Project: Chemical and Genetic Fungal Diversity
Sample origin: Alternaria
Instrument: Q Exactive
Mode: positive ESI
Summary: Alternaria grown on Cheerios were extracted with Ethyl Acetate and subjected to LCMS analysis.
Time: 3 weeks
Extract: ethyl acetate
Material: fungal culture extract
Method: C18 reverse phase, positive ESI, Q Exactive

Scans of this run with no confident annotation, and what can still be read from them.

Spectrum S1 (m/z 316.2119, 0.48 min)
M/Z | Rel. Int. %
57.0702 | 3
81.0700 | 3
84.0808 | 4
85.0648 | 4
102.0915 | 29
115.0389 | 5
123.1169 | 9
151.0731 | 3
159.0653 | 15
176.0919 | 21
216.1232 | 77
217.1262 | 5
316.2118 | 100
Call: [M+H]+ of C16H29NO5; best candidate, uncertain: COC(=O)CCC(=O)OCCN1C(C)(C)CC(O)CC1(C)C. (p = 0.64).
Peak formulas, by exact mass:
- 316.2118: precursor
- 216.1232: C10H18NO4+
- 176.0919: C7H14NO4+
- 159.0653: C7H11O4+
- 123.1169: C9H15+
- 115.0389: C5H7O3+
- 102.0915: C5H12NO+
- 85.0648: C5H9O+
- 84.0808: C5H10N+
- 81.0700: C6H9+
- 57.0702: C4H9+
Possible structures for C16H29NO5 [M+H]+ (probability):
- COC(=O)CCC(=O)OCCN1C(C)(C)CC(O)CC1(C)C (64%)
- C=C(CC(=O)OC)OOCCN1C(C)(C)CC(O)CC1(C)C (6%)
- COC(=O)CCC(=O)OCCN1C(C)(C)CCC(O)C1(C)C (3%)
- other (27%)

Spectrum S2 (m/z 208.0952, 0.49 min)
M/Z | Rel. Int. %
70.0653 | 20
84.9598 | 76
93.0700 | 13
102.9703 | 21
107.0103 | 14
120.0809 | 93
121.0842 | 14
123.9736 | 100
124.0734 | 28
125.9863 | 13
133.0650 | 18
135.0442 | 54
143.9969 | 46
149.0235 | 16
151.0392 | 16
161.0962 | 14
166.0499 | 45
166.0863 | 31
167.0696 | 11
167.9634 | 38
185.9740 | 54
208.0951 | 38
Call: Tentative composition C9H15NNaO3+. This spectrum alone may not be enough to confirm it. Some main peaks are unassigned, so the spectrum may be mixed.

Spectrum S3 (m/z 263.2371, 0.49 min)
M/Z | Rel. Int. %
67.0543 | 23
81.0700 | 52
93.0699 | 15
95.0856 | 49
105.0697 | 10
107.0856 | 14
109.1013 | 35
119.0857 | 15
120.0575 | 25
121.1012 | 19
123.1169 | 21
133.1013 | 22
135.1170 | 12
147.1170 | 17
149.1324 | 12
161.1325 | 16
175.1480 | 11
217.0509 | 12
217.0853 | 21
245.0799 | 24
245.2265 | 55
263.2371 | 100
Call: Tentatively the lipid FA 18:2 (C18H32O2, [M+H-H2O]+). (p = 0.66).
Peak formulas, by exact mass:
- 263.2371: precursor
- 245.2265: C18H29+ loss of H2O
- 175.1480: C13H19+ loss of C5H12O
- 161.1325: C12H17+
- 149.1324: C11H17+
- 147.1170: C11H15+
- 135.1170: C10H15+
- 133.1013: C10H13+
- 123.1169: C9H15+
- 121.1012: C9H13+
- 119.0857: C9H11+
- 109.1013: C8H13+
- 107.0856: C8H11+
- 105.0697: C8H9+
- 95.0856: C7H11+
- 93.0699: C7H9+
- 81.0700: C6H9+
- 67.0543: C5H7+

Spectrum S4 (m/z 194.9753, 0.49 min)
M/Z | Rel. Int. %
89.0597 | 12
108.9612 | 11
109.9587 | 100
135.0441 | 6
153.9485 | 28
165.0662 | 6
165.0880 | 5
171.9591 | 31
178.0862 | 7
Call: Reads as inorganic or metal-containing ion. (p = 0.80)

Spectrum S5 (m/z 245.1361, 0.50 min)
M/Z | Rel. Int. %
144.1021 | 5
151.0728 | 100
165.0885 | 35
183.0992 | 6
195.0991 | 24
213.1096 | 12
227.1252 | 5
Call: Tentative composition C8H17N6O3+. This scan alone may not settle the call. (p = 0.53).
Peak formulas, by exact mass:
- 227.1252: C8H15N6O2+ loss of H2O
- 213.1096: C7H13N6O2+ loss of CH4O
- 195.0991: C7H11N6O+ loss of CH6O2
- 183.0992: C6H11N6O+ loss of C2H6O2
- 165.0885: C6H9N6+ loss of C2H8O3
Possible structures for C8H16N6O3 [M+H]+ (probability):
- COCNc1nc(NCO)nc(NCOC)n1 (18%)
- COCN(COC)c1nc(N)nc(NCO)n1 (8%)
- other (74%)

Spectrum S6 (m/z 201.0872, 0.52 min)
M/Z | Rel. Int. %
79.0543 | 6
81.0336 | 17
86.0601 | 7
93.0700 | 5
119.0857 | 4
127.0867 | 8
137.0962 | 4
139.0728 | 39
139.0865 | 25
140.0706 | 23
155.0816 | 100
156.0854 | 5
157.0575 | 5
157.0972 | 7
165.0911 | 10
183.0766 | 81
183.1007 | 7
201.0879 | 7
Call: Likely formula C8H12N2O4 ([M+H]+, ion C8H13N2O4+). (p = 0.76).
Peak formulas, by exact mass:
- 201.0879: precursor
- 183.0766: C8H11N2O3+ loss of H2O
- 157.0972: C7H13N2O2+ loss of CO2
- 155.0816: C7H11N2O2+ loss of CH2O2
- 140.0706: C7H10NO2+ loss of CH3NO2
- 139.0865: C7H11N2O+ loss of CH2O3
- 127.0867: C6H11N2O+ loss of C2H2O3
- 93.0700: C7H9+
- 86.0601: C4H8NO+
- 81.0336: C5H5O+
- 79.0543: C6H7+

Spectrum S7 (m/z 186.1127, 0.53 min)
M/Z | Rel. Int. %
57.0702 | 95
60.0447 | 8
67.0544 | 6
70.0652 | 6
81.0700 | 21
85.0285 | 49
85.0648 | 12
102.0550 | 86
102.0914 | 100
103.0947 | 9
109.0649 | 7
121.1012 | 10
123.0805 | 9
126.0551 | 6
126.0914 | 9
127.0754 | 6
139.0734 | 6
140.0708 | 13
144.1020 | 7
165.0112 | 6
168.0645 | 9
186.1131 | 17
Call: Likely formula C9H15NO3 ([M+H]+, ion C9H16NO3+). (p = 0.82).
Peak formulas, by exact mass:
- 186.1131: precursor
- 144.1020: C7H14NO2+ loss of C2H2O
- 140.0708: C7H10NO2+ loss of C2H6O
- 127.0754: C7H11O2+ loss of C2H5NO
- 126.0914: C7H12NO+ loss of C2H4O2
- 126.0551: C6H8NO2+ loss of C3H8O
- 123.0805: C8H11O+ loss of CH5NO2
- 109.0649: C7H9O+ loss of C2H7NO2
- 102.0914: C5H12NO+ loss of C4H4O2
- 102.0550: C4H8NO2+ loss of C5H8O
- 85.0648: C5H9O+
- 85.0285: C4H5O2+
- 81.0700: C6H9+
- 70.0652: C4H8N+
- 67.0544: C5H7+
- 60.0447: C2H6NO+
- 57.0702: C4H9+
Possible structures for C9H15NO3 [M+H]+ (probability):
- CC(=O)CC(=O)NC(=O)CC(C)C (in silico) (7%)
- 2-methyl-N-(3-oxobutanoyl)butanamide, CCC(C)C(=O)NC(=O)CC(C)=O (6%)
- N-(3-oxobutanoyl)pentanamide, CCCCC(=O)NC(=O)CC(C)=O (4%)
- other (83%)

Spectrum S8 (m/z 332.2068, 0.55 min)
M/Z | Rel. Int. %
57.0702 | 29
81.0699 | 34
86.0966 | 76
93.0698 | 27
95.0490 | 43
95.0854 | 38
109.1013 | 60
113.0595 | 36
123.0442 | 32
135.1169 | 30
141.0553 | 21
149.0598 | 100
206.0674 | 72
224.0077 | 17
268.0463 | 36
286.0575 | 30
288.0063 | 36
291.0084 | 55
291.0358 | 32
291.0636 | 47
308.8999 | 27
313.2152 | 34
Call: Tentative composition C16H30NO6+. This scan alone may not settle the call. (p = 0.77).
Peak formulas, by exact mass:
- 149.0598: C9H9O2+
- 141.0553: C7H9O3+
- 135.1169: C10H15+
- 123.0442: C7H7O2+
- 113.0595: C6H9O2+
- 109.1013: C8H13+
- 95.0854: C7H11+
- 95.0490: C6H7O+
- 93.0698: C7H9+
- 81.0699: C6H9+
- 57.0702: C4H9+
